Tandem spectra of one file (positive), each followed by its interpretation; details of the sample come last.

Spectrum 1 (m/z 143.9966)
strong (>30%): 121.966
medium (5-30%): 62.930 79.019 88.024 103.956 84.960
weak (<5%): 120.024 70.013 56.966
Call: Likely inorganic or metal-containing ion. This scan alone may not settle the call. (p = 0.77). tR 32 s.

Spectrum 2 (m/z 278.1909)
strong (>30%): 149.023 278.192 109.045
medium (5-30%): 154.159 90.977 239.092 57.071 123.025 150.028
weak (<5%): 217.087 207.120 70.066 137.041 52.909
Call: The ion is C17H25FNO+. tR 45 s.

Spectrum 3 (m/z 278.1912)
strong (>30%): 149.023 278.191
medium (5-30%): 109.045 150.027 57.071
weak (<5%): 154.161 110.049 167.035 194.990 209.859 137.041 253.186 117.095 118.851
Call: The ion is C17H25FNO+. This scan alone may not settle the call. Much of the strong signal is not assigned to this ion. tR 97 s.

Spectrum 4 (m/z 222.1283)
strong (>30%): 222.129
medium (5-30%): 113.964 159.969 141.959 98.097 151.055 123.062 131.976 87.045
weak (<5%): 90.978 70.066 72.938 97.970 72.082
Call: Low-mass fragments fit 98.097 C6H12N+, 87.045 C4H7O2+, 72.082 C4H10N+, 70.066 C4H8N+. tR 171 s.

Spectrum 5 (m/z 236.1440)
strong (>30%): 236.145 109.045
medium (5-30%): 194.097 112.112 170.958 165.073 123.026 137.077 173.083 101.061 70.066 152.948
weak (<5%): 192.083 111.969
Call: Ion C14H19FNO+, likely [M+H]+ of C14H18FNO; structure open. (p = 0.80). tR 220 s.
Annotated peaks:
- 70.066: C4H8N+
- 109.045: C7H6F+
- 112.112: C7H14N+
- 123.026: C7H4FO+
- 137.077: C9H10F+ loss of C5H9NO
- 192.083: C11H11FNO+ loss of C3H8
- 194.097: C11H13FNO+ loss of C3H6
- 236.145: C14H19FNO+ precursor
Possible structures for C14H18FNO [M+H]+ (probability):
- 1-(4-fluorophenyl)-2-pyrrolidin-1-ylbutan-1-one, CCC(C(=O)c1ccc(F)cc1)N1CCCC1: 0.45
- not listed: 0.55

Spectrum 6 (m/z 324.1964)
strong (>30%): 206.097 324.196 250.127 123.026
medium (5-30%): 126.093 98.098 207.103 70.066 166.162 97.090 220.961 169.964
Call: Low-mass fragments fit 126.093 C7H12NO+, 98.098 C6H12N+, 70.066 C4H8N+. tR 420 s.

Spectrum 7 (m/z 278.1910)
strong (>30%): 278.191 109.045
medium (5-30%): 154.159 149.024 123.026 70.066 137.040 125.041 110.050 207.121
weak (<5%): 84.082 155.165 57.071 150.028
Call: Likely 1-(4-fluorophenyl)-2-pyrrolidin-1-ylheptan-1-one, CCCCCC(C(=O)c1ccc(F)cc1)N1CCCC1 (C17H24FNO, [M+H]+). (p = 0.72). tR 447 s.
Annotated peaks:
- 70.066: C4H8N+ pyrrolinium (proline/pyrrolidine immonium)
- 84.082: C5H10N+
- 109.045: C7H6F+ fluorobenzyl
- 123.026: C7H4FO+
- 125.041: C7H6FO+
- 154.159: C10H20N+
- 207.121: C13H16FO+ loss of C4H9N
- 278.191: C17H25FNO+ precursor
Possible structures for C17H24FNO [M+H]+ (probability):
- 1-(4-fluorophenyl)-2-pyrrolidin-1-ylheptan-1-one, CCCCCC(C(=O)c1ccc(F)cc1)N1CCCC1: 0.72
- not listed: 0.28

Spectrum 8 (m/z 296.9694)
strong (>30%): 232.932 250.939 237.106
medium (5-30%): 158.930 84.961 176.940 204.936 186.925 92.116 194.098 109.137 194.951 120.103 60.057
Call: Likely inorganic or metal-containing ion. (p = 0.80). tR 458 s.

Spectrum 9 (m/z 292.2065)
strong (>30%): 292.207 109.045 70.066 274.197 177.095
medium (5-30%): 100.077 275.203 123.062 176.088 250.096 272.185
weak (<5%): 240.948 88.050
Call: Mass differences fit H2O to 274.197. Low-mass fragments fit 100.077 C5H10NO+, 70.066 C4H8N+. Often a marker: 70.066 (proline immonium); isomers are possible. tR 476 s.

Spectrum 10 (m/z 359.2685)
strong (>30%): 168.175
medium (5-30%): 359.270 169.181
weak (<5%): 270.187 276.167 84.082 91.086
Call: Ion formula probably C22H35N2O2+. (p = 0.66). tR 485 s.
Annotated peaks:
- 168.175: C11H22N+
- 359.270: C22H35N2O2+ precursor

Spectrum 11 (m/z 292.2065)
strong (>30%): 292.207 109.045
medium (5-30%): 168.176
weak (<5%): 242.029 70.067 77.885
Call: Low-mass fragments fit 168.176 C11H22N+, 70.067 C4H8N+. tR 499 s.

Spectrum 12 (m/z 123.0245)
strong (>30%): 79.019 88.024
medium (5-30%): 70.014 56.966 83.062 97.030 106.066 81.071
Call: No confident match or formula. tR 521 s.

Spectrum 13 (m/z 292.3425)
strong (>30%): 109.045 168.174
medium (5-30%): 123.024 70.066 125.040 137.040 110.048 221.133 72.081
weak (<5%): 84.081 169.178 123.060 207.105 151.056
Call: Low-mass fragments fit 72.081 C4H10N+, 70.066 C4H8N+. tR 522 s.

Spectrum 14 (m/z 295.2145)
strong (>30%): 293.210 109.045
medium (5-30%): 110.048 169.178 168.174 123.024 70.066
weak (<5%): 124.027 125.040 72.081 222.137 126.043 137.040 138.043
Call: Low-mass fragments fit 168.174 C11H22N+, 70.066 C4H8N+. tR 522 s.

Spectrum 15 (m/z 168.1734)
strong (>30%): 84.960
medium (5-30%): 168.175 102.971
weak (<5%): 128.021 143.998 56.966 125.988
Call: Ion formula probably C11H22N+. Much of the strong signal is not assigned to this ion. tR 522 s.

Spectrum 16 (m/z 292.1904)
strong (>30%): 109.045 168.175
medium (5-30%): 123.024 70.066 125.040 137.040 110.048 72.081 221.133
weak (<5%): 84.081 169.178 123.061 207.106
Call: Low-mass fragments fit 168.175 C11H22N+, 72.081 C4H10N+, 70.066 C4H8N+. tR 522 s.

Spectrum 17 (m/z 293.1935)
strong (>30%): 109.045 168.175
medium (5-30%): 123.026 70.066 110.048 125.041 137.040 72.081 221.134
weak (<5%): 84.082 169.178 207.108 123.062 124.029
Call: Low-mass fragments fit 168.175 C11H22N+, 72.081 C4H10N+, 70.066 C4H8N+. tR 522 s.

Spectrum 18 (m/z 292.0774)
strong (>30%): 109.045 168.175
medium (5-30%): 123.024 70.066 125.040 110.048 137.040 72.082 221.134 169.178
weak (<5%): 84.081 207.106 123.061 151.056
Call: Low-mass fragments fit 72.082 C4H10N+, 70.066 C4H8N+. tR 522 s.

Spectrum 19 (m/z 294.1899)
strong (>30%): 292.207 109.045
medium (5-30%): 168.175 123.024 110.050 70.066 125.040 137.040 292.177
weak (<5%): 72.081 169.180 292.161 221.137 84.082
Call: Low-mass fragments fit 168.175 C11H22N+, 70.066 C4H8N+. tR 523 s.

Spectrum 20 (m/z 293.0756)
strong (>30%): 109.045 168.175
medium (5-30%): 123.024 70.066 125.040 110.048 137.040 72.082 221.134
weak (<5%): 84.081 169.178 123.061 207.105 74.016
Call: Low-mass fragments fit 72.082 C4H10N+, 70.066 C4H8N+. tR 523 s.

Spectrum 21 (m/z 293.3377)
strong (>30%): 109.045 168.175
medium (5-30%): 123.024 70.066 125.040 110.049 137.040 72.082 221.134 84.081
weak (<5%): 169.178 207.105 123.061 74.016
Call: Low-mass fragments fit 84.081 C5H10N+, 72.082 C4H10N+, 70.066 C4H8N+. tR 523 s.

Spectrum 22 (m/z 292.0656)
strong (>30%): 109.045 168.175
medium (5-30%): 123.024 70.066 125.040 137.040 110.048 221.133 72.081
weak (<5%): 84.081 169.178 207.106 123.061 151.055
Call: Low-mass fragments fit 72.081 C4H10N+, 70.066 C4H8N+. tR 523 s.

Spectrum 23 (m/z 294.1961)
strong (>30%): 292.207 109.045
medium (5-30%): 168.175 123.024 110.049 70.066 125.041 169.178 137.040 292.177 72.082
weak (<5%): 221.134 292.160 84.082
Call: Low-mass fragments fit 168.175 C11H22N+, 72.082 C4H10N+, 70.066 C4H8N+. tR 524 s.

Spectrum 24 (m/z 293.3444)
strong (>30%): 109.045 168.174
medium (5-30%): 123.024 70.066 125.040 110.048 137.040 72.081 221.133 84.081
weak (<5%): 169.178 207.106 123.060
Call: Low-mass fragments fit 84.081 C5H10N+, 72.081 C4H10N+, 70.066 C4H8N+. tR 524 s.

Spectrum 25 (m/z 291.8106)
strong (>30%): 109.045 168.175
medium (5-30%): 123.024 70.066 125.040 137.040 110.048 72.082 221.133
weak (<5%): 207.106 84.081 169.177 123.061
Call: Low-mass fragments fit 72.082 C4H10N+, 70.066 C4H8N+. tR 524 s.

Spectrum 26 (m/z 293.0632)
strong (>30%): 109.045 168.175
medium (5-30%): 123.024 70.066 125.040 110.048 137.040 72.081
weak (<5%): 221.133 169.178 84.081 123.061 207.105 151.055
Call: Low-mass fragments fit 72.081 C4H10N+, 70.066 C4H8N+. tR 524 s.

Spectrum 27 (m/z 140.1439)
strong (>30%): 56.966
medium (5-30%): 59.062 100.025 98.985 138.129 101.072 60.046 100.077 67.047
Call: Low-mass fragments fit 138.129 C9H16N+. tR 524 s.

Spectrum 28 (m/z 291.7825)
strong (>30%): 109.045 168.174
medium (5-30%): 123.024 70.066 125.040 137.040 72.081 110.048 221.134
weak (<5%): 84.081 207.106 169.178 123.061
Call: Low-mass fragments fit 72.081 C4H10N+, 70.066 C4H8N+. tR 525 s.

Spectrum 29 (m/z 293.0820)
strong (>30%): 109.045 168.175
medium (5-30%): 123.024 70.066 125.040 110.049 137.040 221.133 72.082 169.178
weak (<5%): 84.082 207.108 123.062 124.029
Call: Low-mass fragments fit 72.082 C4H10N+, 70.066 C4H8N+. tR 525 s.

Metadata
Species named by the depositors: Law enforcement seizures, Powder
Study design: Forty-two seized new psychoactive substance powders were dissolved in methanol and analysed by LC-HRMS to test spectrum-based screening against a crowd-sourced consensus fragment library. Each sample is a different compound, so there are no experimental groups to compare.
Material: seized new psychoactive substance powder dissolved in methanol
Extract: methanol
Data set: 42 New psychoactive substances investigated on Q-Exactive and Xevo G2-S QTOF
